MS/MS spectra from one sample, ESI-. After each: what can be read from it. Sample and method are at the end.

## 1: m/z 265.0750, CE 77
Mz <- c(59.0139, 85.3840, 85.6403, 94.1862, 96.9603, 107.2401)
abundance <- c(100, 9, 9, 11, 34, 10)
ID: C10H17O6S-; most likely C10H18O6S as [M-H]-. No structure assigned. A better scan would help confirm this. Observed at 2.5 min.
Assigned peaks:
- 59.0139 = C2H3O2-
- 96.9603 = HO4S-

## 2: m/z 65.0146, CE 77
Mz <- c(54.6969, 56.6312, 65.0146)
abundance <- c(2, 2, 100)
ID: Ion formula C3HN2-; adduct and structure open. A better scan would help confirm this. Observed at 2.5 min.

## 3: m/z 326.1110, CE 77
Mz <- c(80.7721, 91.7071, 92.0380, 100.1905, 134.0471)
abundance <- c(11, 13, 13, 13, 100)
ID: [M+CH3COO]- of C10H13N5O4; best candidate, uncertain: Adenosine, Nc1ncnc2c1ncn2C1OC(CO)C(O)C1O. Class: Purine nucleosides. A better scan would help confirm this. Observed at 2.4 min.
Ranked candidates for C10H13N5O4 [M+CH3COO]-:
- Adenosine, Nc1ncnc2c1ncn2C1OC(CO)C(O)C1O 67%
- other 33%
Assigned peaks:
- 92.0380 = C5H4N2-•
- 134.0471 = C5H4N5-

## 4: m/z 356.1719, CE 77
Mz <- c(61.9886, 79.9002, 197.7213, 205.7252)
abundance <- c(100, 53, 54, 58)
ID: Tentative composition C17H26NO7-. A better scan would help confirm this. Some main peaks are unassigned, so the spectrum may be mixed. Observed at 2.5 min.

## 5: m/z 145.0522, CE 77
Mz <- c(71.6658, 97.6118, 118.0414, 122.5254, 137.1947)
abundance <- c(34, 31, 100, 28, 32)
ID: Ion formula C7H5N4-; adduct and structure open. A better scan would help confirm this. Some main peaks are unassigned, so the spectrum may be mixed. Observed at 2.3 min.

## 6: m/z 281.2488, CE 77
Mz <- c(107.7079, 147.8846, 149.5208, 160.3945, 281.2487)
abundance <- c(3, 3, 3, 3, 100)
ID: Ion formula C18H33O2-; adduct and structure open. A better scan would help confirm this. Observed at 2.4 min.

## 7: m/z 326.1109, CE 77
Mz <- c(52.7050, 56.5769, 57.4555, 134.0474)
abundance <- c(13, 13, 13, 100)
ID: [M+CH3COO]- of C10H13N5O4; best candidate, uncertain: Adenosine, Nc1ncnc2c1ncn2C1OC(CO)C(O)C1O. Class: Purine nucleosides. A better scan would help confirm this. Observed at 2.5 min.
Ranked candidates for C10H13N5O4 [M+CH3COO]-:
- Adenosine, Nc1ncnc2c1ncn2C1OC(CO)C(O)C1O 67%
- other 33%
Assigned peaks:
- 134.0474 = C5H4N5-

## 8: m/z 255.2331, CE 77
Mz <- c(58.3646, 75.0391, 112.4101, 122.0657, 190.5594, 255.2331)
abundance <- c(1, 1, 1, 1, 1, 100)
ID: Tentative composition C16H31O2-. A better scan would help confirm this. Observed at 2.5 min.

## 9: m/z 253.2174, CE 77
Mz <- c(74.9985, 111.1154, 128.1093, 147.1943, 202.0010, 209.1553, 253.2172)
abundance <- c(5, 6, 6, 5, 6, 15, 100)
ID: Ion formula C16H29O2-; adduct and structure open. Possibly formed in the source. Observed at 2.5 min.

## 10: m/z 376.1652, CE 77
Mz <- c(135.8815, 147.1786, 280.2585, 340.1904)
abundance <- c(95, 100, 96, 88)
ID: Ion formula C16H27ClN3O5-; adduct and structure open. Another ion of the same compound would help confirm this. Some main peaks are unassigned, so the spectrum may be mixed. Observed at 2.4 min.

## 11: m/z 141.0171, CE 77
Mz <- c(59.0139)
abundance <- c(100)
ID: Tentative composition C4H4F3O2-. Observed at 2.4 min.
Ranked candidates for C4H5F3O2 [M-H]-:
- CCOC(=O)C(F)(F)F 11%
- other 89%
Assigned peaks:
- 59.0139 = C2H3O2- (C2HF3 lost)

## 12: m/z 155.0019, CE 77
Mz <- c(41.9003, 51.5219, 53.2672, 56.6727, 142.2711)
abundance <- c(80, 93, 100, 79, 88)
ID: Tentative composition C3H7O5S-. A better scan would help confirm this. Some main peaks are unassigned, so the spectrum may be mixed. Observed at 2.5 min.

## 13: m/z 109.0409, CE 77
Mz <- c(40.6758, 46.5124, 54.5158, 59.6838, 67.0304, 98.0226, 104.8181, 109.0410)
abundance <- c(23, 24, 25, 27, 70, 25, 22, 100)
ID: Ion formula C5H5N2O-; adduct and structure open. A better scan would help confirm this. Observed at 2.4 min.

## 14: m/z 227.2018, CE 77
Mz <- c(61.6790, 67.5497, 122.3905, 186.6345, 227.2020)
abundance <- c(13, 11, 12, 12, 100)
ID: Tentative composition C14H27O2-. A better scan would help confirm this. Observed at 2.4 min.

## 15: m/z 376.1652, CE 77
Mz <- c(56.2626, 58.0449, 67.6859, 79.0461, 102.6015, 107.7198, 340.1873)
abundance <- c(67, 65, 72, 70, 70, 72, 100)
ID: Ion formula C16H27ClN3O5-; adduct and structure open. Another ion of the same compound would help confirm this. Some main peaks are unassigned, so the spectrum may be mixed. Observed at 2.4 min.

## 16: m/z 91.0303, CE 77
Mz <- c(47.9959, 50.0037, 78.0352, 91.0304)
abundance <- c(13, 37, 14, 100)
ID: C5H3N2-; most likely C5H4N2 as [M-H]-. No structure assigned. Observed at 2.4 min.
Ranked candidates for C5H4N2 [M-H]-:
- Pyrrole-2-carbonitrile, N#Cc1ccc[nH]1 37%
- 1H-pyrrole-3-carbonitrile, N#Cc1cc[nH]c1 5%
- other 58%
Assigned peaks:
- 50.0037 = C3N- (C2H3N lost)
- 91.0304 = C5H3N2- precursor

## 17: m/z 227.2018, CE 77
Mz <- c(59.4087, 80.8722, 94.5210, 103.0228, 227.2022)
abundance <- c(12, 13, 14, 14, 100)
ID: Ion formula C14H27O2-; adduct and structure open. A better scan would help confirm this. Observed at 2.4 min.

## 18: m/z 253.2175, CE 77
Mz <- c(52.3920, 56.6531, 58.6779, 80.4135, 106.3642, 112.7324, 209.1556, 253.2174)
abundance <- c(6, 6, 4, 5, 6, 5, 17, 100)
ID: Ion formula C16H29O2-; adduct and structure open. A better scan would help confirm this. Observed at 2.4 min.

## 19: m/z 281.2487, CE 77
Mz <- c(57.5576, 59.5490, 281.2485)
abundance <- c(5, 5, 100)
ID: Ion formula C18H33O2-; adduct and structure open. A better scan would help confirm this. Observed at 2.5 min.

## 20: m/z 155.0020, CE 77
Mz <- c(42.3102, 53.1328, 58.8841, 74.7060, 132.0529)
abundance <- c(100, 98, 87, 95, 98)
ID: Tentative composition C3H7O5S-. A better scan would help confirm this. Some main peaks are unassigned, so the spectrum may be mixed. Observed at 2.4 min.

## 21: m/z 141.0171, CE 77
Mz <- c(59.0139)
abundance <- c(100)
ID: Tentative composition C4H6NaO4-. Another ion of the same compound would help confirm this. Observed at 2.4 min.
Assigned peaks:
- 59.0139 = C2H3O2- (C2H3NaO2 lost)

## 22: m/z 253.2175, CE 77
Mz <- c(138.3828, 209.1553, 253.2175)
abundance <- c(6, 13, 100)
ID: C16H29O2-; most likely C16H30O2 as [M-H]-. No structure assigned. A better scan would help confirm this. Observed at 2.4 min.
Assigned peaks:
- 209.1553 = C13H21O2- (C3H8 lost)
- 253.2175 = C16H29O2- precursor

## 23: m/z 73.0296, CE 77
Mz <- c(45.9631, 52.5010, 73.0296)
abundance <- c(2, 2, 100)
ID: Ion formula C3H5O2-; adduct and structure open. A better scan would help confirm this. Observed at 2.4 min.

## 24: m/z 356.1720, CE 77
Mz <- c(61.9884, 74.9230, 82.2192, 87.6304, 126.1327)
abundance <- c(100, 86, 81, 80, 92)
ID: Tentative composition C17H26NO7-. Some main peaks are unassigned, so the spectrum may be mixed. Observed at 2.4 min.

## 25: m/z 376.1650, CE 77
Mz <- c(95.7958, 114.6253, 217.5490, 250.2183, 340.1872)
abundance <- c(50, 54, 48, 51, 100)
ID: Ion formula C16H27ClN3O5-; adduct and structure open. Another ion of the same compound would help confirm this. Some main peaks are unassigned, so the spectrum may be mixed. Observed at 2.5 min.

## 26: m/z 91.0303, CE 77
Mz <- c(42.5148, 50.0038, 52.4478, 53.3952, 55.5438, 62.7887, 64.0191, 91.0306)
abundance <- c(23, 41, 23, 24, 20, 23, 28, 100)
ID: C5H3N2-; most likely C5H4N2 as [M-H]-. No structure assigned. Observed at 2.3 min.

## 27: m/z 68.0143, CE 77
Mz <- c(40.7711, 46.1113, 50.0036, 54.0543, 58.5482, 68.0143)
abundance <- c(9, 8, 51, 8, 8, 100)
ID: C3H2NO-; most likely C3H3NO as [M-H]-. No structure assigned. Observed at 2.4 min.
Assigned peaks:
- 50.0036 = C3N- (H2O lost)
- 68.0143 = C3H2NO- precursor

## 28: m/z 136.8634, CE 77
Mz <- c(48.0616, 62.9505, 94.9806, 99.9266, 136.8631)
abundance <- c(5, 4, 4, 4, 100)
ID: Likely inorganic or metal-containing ion. A better scan would help confirm this. The spectrum may be mixed. Observed at 2.4 min.

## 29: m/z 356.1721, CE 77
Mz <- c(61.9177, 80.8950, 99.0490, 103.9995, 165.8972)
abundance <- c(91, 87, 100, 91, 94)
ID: Tentative composition C17H26NO7-. A better scan would help confirm this. Some main peaks are unassigned, so the spectrum may be mixed. Observed at 2.4 min.

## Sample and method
Sample origin: Escherichia coli
Acquired on: Thermo Orbitrap Exploris 240
Preparation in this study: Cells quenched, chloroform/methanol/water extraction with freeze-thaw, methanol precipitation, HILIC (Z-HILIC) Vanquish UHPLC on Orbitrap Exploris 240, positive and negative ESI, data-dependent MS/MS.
Time: 4 h
Material: bacterial cell pellet
Dose: 4x MIC
Strain: clinical isolate
Study: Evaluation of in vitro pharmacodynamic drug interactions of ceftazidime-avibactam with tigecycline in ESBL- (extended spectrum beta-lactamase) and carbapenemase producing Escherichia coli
